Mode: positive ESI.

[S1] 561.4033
#1 561.3982,100 (precursor)
#2 559.5213,2
#3 491.3199,2 (C23H48NaO9+ (loss of C5H10))
#4 475.2868,2 (C22H44NaO9+ (loss of C6H14))
#5 375.2367,2 (C17H36NaO7+)
#6 161.1171,2 (C8H17O3+)
#7 133.0859,4 (C6H13O3+)
#8 117.0912,11 (C6H13O2+)
#9 117.0542,2 (C5H9O3+)
#10 115.0756,3 (C6H11O2+)
#11 103.0756,7 (C5H11O2+)
#12 101.0960,4 (C6H13O+)
#13 101.0598,5 (C5H9O2+)
#14 99.0806,6 (C6H11O+)
#15 89.0598,19 (C4H9O2+)
#16 87.0800,4 (C5H11O+)
#17 87.0437,5 (C4H7O2+)
#18 85.0645,3 (C5H9O+)
#19 81.0309,6 (C3H6NaO+)
#20 73.0649,3 (C4H9O+)
#21 73.0285,8 (C3H5O2+)
#22 59.0492,10 (C3H7O+)
Interpretation: Best ion formula, uncertain: C28H58NaO9+. Eluted at 2580 s.
Chance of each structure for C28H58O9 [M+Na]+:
  Octaethylene glycol monododecyl ether, CCCCCCCCCCCCOCCOCCOCCOCCOCCOCCOCCOCCO, p=0.30
  CCCCOCC(C)OCC(C)OCC(C)OCC(C)OCC(C)OCC(C)OCC(C)OCC(C)O, p=0.06
  not listed, p=0.64

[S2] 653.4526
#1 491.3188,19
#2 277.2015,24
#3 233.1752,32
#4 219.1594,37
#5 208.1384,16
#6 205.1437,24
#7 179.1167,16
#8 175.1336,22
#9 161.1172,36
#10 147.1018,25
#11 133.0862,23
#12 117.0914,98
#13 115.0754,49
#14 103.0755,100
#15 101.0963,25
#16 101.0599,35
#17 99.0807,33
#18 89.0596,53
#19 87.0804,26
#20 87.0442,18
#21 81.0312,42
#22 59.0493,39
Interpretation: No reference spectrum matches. Candidate ion formulas, none certain: C33H65O12+ (score 0.16, explains 95%). By mass alone: 89.0596 C4H9O2+, 87.0442 C4H7O2+, 59.0493 C3H7O+. Eluted at 2581 s.

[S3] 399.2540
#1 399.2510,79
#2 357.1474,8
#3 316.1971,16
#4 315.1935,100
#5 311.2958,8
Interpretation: Best ion formula, uncertain: C23H36NaO4+. Eluted at 2581 s.

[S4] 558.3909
#1 371.2298,23 (C16H35O9+)
#2 357.1467,15
#3 299.0625,25
#4 241.1416,16
#5 233.1746,29 (C12H25O4+)
#6 223.0636,35
#7 219.1587,20 (C11H23O4+)
#8 175.1337,20 (C9H19O3+)
#9 161.1180,15 (C8H17O3+)
#10 133.0859,30 (C6H13O3+)
#11 117.0914,94 (C6H13O2+)
#12 103.0757,57 (C5H11O2+)
#13 101.0963,25 (C6H13O+)
#14 101.0598,19 (C5H9O2+)
#15 99.0808,21 (C6H11O+)
#16 89.0599,100 (C4H9O2+)
#17 87.0803,26 (C5H11O+)
#18 87.0445,21 (C4H7O2+)
#19 81.0312,50
#20 73.0645,19 (C4H9O+)
#21 73.0285,21 (C3H5O2+)
#22 59.0488,42 (C3H7O+)
Interpretation: Tentatively CCCCCCCCOCCOCCOCCOCCOCCOCCOCCOCCOCC(=O)O or a related isomer (C26H52O11, [M+NH4]+). Eluted at 2587 s.

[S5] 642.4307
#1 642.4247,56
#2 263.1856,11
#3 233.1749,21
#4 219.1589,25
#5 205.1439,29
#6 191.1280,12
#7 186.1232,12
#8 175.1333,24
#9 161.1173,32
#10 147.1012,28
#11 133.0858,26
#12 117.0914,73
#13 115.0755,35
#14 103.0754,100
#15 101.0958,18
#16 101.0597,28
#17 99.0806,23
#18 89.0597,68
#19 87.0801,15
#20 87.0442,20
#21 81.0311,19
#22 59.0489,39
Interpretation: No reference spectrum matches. No confident formula. By mass alone: 89.0597 C4H9O2+, 87.0442 C4H7O2+, 59.0489 C3H7O+. Eluted at 2589 s.

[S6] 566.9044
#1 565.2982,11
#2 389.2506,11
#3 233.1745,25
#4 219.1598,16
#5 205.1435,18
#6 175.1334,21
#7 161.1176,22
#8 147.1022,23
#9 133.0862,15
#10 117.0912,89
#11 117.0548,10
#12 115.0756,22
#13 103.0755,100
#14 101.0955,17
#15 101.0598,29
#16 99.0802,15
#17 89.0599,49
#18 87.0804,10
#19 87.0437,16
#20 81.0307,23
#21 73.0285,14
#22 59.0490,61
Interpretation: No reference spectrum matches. No confident formula. By mass alone: 147.1022 C7H15O3+, 117.0548 C5H9O3+, 89.0599 C4H9O2+, 87.0437 C4H7O2+, 73.0285 C3H5O2+, 59.0490 C3H7O+. Eluted at 2589 s.

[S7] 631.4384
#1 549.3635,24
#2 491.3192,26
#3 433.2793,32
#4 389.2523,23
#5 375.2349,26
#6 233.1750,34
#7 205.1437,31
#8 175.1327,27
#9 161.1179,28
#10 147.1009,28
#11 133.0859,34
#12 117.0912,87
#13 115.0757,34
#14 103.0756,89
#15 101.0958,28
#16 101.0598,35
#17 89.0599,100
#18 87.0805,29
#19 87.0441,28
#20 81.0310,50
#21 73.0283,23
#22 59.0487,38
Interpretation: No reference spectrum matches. No confident formula. By mass alone: 161.1179 C8H17O3+, 89.0599 C4H9O2+, 87.0441 C4H7O2+, 73.0283 C3H5O2+, 59.0487 C3H7O+. Eluted at 2592 s.

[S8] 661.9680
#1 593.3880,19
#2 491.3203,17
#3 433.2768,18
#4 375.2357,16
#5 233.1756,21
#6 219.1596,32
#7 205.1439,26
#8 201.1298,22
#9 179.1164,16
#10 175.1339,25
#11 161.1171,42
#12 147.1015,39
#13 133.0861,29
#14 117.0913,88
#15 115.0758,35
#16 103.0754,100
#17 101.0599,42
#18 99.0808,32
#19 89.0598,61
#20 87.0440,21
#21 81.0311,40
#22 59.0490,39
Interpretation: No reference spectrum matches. No confident formula. By mass alone: 89.0598 C4H9O2+, 87.0440 C4H7O2+, 59.0490 C3H7O+. Eluted at 2596 s.

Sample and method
Sample origin: Nocardia
MS platform: maXis
Preparation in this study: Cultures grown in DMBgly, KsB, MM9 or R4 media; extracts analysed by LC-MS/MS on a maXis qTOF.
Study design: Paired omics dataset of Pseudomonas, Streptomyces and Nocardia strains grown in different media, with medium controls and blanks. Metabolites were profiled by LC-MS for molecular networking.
Strain: IFM0406
Medium: MM9
Project: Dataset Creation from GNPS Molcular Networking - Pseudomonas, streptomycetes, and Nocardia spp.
